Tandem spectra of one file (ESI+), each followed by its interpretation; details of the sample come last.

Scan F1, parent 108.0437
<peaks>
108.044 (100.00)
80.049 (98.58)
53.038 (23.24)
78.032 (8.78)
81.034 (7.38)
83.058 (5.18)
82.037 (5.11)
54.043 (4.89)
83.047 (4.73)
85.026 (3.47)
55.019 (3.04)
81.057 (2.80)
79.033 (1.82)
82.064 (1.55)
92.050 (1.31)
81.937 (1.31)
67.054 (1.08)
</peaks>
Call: Likely formula C6H5NO ([M+H]+, ion C6H6NO+). RT = 0.8 min.
Annotated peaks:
53.038: C4H5+ (loss of C2HNO)
80.049: C5H6N+ (loss of CO)
81.034: C5H5O+ (loss of HCN)
108.044: C6H6NO+ (precursor)
Possible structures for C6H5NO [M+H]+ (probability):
Pyridine-3-carbaldehyde, O=Cc1cccnc1: 11%
none of these: 89%

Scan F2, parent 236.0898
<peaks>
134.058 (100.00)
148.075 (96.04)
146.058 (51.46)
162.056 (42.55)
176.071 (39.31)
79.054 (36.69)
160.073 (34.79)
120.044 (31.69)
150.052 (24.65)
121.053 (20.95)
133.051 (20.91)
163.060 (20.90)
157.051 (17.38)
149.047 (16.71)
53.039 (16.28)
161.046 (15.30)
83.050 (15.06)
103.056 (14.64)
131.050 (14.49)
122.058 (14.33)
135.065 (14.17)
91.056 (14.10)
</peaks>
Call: Likely formula C12H13NO4 ([M+H]+, ion C12H14NO4+). RT = 0.8 min.
Annotated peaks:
53.039: C4H5+
79.054: C6H7+
83.050: C5H7O+
103.056: C8H7+
120.044: C7H6NO+
122.058: C7H8NO+
131.050: C9H7O+
133.051: C5H9O4+
134.058: C8H8NO+
146.058: C9H8NO+ (loss of C3H6O3)
148.075: C9H10NO+ (loss of C3H4O3)
176.071: C10H10NO2+ (loss of C2H4O2)

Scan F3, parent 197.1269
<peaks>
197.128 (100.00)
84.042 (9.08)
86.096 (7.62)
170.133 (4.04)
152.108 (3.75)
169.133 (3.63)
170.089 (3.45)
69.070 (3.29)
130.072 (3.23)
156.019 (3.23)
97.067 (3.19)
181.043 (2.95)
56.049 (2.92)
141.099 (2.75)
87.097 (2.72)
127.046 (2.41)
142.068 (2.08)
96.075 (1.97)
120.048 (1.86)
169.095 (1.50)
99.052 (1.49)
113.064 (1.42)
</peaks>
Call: Tentative composition C10H17N2O2+. This scan alone may not settle the call. RT = 0.8 min

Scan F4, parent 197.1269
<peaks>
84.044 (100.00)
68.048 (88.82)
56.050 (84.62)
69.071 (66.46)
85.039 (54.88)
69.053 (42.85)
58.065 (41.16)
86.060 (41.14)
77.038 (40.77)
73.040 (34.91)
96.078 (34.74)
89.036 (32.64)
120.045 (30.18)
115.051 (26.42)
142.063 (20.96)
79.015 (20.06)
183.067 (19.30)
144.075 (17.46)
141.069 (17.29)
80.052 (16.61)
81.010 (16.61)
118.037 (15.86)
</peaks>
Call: Tentative composition C10H17N2O2+. RT = 0.8 min.
Annotated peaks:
56.050: C3H6N+
58.065: C3H8N+
68.048: C4H6N+
69.071: C5H9+
73.040: C2H5N2O+
77.038: C6H5+
84.044: C4H6NO+
85.039: C3H5N2O+
86.060: C4H8NO+
115.051: C4H7N2O2+ (loss of C6H10)
120.045: C7H6NO+ (loss of C3H11NO)
Possible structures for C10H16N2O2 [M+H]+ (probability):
Fasoracetam, O=C1CCC(C(=O)N2CCCCC2)N1: 25%
none of these: 75%

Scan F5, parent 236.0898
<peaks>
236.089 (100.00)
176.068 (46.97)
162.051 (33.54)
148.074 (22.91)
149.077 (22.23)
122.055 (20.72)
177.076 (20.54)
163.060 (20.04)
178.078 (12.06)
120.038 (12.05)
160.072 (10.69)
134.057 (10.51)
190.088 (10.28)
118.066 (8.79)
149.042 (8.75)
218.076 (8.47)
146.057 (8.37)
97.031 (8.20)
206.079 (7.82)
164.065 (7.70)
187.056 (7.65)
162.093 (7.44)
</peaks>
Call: Composition C12H14NO4+; not identified further. This scan alone may not settle the call. RT = 0.8 min

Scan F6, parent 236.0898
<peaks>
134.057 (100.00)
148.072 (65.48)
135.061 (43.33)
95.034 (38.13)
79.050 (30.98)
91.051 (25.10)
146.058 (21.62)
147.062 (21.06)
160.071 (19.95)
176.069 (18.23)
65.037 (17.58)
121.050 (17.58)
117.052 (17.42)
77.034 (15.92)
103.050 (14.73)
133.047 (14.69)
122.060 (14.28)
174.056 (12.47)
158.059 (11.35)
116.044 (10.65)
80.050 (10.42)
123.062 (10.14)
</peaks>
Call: Tentative composition C12H14NO4+. This scan alone may not settle the call. RT = 0.8 min

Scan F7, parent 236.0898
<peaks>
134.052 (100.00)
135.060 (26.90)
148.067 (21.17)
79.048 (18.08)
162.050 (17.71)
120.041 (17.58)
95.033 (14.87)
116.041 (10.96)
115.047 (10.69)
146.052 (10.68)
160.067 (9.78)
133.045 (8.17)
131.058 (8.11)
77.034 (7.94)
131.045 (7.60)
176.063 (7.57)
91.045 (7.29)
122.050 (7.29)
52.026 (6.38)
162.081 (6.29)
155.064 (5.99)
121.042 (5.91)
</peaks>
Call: Tentative composition C12H14NO4+. This scan alone may not settle the call. Some main peaks are unassigned, so the spectrum may be mixed. RT = 0.8 min

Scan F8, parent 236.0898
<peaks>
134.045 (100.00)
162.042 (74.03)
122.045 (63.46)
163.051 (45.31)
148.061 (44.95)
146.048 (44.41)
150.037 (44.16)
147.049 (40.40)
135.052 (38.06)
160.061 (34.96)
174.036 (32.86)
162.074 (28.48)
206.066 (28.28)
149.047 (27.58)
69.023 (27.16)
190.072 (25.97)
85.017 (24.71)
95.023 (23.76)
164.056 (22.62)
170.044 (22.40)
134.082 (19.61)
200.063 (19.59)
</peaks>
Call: Tentative composition C12H14NO4+. This scan alone may not settle the call. RT = 0.9 min

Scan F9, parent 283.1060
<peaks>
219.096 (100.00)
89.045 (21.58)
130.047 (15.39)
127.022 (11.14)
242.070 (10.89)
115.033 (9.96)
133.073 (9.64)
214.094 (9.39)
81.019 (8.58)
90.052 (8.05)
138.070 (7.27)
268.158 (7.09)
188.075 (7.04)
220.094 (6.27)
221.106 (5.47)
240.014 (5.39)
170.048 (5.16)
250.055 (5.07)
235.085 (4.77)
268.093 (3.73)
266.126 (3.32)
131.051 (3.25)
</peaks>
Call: Tentative composition C16H15N2O3+. This scan alone may not settle the call. RT = 0.9 min

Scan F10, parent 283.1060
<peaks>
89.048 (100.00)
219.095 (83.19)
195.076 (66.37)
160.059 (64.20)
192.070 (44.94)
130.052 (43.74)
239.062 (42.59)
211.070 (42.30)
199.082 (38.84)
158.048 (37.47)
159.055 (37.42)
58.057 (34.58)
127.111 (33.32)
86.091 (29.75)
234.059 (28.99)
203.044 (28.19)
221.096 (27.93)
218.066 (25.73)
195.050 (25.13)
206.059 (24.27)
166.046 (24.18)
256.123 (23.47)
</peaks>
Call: Tentative composition C16H15N2O3+. This scan alone may not settle the call. RT = 0.9 min

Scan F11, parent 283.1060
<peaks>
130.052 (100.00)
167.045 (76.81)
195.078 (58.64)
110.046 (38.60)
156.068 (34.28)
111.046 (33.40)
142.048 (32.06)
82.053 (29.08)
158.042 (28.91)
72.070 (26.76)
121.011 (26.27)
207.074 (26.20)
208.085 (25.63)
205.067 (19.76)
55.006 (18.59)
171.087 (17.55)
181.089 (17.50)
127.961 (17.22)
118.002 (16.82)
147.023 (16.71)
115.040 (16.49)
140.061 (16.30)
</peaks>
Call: Tentative composition C16H15N2O3+. This scan alone may not settle the call. RT = 0.9 min.
Annotated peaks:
115.040: C5H7O3+
142.048: C6H8NO3+
167.045: C7H7N2O3+
195.078: C9H11N2O3+ (loss of C7H4)
207.074: C10H11N2O3+ (loss of C6H4)
Possible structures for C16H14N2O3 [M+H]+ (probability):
(1-methyl-5-nitro-3-phenylindol-2-yl)methanol, Cn1c(CO)c(-c2ccccc2)c2cc([N+](=O)[O-])ccc21: 26%
none of these: 74%

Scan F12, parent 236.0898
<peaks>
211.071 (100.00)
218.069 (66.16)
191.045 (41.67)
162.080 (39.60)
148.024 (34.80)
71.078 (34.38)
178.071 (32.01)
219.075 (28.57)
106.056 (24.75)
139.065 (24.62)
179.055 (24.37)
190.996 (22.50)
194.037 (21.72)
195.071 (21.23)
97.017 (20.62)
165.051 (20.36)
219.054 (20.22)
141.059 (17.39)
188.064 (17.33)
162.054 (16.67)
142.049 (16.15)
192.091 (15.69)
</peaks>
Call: Tentative composition C12H14NO4+. This scan alone may not settle the call. Some main peaks are unassigned, so the spectrum may be mixed. RT = 0.9 min

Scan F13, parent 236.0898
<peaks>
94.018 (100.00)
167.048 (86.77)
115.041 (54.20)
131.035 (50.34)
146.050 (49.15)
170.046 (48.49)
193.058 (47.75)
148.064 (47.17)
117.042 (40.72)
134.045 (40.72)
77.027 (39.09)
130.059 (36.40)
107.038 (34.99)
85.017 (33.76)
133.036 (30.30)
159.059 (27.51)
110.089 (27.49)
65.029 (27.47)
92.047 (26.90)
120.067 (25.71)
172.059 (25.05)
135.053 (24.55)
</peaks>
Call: Tentative composition C12H14NO4+. This scan alone may not settle the call. RT = 0.9 min

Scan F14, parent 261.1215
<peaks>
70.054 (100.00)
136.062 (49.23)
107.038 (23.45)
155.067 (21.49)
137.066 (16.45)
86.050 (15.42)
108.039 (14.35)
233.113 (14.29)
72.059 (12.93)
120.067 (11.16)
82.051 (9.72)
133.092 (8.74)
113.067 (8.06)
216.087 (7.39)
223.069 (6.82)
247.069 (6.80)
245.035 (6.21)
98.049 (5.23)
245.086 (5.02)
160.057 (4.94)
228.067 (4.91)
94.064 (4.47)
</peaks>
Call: Composition C14H17N2O3+; not identified further. This scan alone may not settle the call. RT = 1.0 min

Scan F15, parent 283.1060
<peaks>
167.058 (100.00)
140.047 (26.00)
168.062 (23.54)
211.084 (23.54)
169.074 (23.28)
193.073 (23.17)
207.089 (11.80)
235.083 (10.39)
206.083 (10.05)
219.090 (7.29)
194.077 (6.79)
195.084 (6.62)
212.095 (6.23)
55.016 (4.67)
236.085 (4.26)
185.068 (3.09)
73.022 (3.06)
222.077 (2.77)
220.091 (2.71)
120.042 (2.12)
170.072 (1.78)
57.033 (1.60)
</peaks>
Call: Tentative composition C16H15N2O3+. This ion alone may not settle the call. RT = 1.0 min.
Annotated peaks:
55.016: C3H3O+
169.074: C11H9N2+
219.090: C15H11N2+ (loss of CH2O2 + H2O)

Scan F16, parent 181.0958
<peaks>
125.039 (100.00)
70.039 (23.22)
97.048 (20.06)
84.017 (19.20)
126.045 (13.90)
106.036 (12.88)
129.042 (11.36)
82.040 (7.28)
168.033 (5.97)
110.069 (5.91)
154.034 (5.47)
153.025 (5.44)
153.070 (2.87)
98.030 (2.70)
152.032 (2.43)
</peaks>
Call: Composition C9H13N2O2+; not identified further. This scan alone may not settle the call. Some main peaks are unassigned, so the spectrum may be mixed. RT = 1.1 min

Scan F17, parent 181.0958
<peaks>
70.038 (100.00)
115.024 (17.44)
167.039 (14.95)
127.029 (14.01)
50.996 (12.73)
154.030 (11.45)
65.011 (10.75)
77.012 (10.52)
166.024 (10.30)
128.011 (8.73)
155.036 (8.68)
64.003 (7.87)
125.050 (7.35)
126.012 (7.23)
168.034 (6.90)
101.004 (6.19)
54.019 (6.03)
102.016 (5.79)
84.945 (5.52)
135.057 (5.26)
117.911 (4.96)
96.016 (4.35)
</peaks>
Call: Composition C9H13N2O2+; not identified further. This scan alone may not settle the call. Some main peaks are unassigned, so the spectrum may be mixed. RT = 1.1 min

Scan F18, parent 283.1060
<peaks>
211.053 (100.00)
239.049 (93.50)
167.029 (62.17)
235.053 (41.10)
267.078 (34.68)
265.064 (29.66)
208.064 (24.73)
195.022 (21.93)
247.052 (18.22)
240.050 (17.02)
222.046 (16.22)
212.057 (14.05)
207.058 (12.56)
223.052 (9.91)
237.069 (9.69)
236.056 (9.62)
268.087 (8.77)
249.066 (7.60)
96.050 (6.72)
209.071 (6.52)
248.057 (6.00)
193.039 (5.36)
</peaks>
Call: Composition C16H15N2O3+; not identified further. This scan alone may not settle the call. Some main peaks are unassigned, so the spectrum may be mixed. RT = 1.1 min

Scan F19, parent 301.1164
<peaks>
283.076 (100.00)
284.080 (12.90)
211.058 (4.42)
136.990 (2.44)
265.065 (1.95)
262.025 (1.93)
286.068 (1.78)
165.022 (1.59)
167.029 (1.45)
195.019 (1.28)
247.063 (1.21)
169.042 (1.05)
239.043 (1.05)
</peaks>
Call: Composition C16H17N2O4+; not identified further. This scan alone may not settle the call. Some main peaks are unassigned, so the spectrum may be mixed. RT = 1.1 min

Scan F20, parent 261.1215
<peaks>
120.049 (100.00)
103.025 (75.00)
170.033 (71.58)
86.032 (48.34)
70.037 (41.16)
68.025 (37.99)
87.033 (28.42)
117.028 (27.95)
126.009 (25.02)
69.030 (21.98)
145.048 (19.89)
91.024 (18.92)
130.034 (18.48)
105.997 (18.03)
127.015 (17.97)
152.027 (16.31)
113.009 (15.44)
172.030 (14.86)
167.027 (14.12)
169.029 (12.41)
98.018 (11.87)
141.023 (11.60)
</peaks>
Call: Composition C14H17N2O3+; not identified further. This scan alone may not settle the call. Some main peaks are unassigned, so the spectrum may be mixed. RT = 1.1 min

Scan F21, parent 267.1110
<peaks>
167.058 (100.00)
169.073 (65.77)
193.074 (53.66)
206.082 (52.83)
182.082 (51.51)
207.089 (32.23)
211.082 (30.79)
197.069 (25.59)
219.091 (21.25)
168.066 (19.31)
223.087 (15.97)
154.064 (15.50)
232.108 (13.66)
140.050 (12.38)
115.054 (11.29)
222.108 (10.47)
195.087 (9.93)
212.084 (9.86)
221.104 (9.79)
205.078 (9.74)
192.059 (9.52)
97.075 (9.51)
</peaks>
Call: Likely formula C16H14N2O2 ([M+H]+, ion C16H15N2O2+). This scan alone may not settle the call. RT = 1.1 min.
Annotated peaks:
97.075: C5H9N2+
115.054: C9H7+
140.050: C10H6N+
154.064: C11H8N+
193.074: C13H9N2+ (loss of C3H6O2)
197.069: C12H9N2O+ (loss of C4H6O)
207.089: C14H11N2+ (loss of C2H4O2)
219.091: C15H11N2+ (loss of CH4O2)
223.087: C14H11N2O+ (loss of C2H4O)
Possible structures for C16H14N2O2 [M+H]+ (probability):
O=CCCCC(=O)c1nccc2c1[nH]c1ccccc12 (in silico): 9%
CC(=O)CCC(=O)c1nccc2c1[nH]c1ccccc12 (in silico): 4%
none of these: 87%

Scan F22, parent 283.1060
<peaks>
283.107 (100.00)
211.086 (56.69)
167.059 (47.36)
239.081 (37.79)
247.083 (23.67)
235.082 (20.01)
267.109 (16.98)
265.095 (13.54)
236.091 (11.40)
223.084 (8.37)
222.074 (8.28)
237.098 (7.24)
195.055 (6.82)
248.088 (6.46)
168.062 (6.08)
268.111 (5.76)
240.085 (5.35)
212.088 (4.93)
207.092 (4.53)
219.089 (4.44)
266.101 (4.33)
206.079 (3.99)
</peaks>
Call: Likely formula C16H14N2O3 ([M+H]+, ion C16H15N2O3+). Class: Harmala alkaloids. RT = 1.1 min.
Annotated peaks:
167.059: C11H7N2+
195.055: C12H7N2O+ (loss of C4H8O2)
206.079: C11H12NO3+ (loss of C5H3N)
207.092: C14H11N2+ (loss of C2H4O3)
211.086: C13H11N2O+ (loss of C3H4O2)
219.089: C15H11N2+ (loss of CH2O2 + H2O)
223.084: C14H11N2O+ (loss of C2H4O2)
239.081: C14H11N2O2+ (loss of C2H4O)
247.083: C16H11N2O+ (loss of 2 H2O)
265.095: C16H13N2O2+ (loss of H2O)
283.107: C16H15N2O3+ (precursor)

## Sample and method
Sample origin: Antarctic bacteria
Mass spectrometer: Agilent QTOF
Preparation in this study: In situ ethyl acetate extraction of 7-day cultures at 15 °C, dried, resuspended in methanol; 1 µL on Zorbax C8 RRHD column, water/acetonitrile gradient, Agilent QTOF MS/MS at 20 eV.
Treatment: untreated control
Medium: SBD
Data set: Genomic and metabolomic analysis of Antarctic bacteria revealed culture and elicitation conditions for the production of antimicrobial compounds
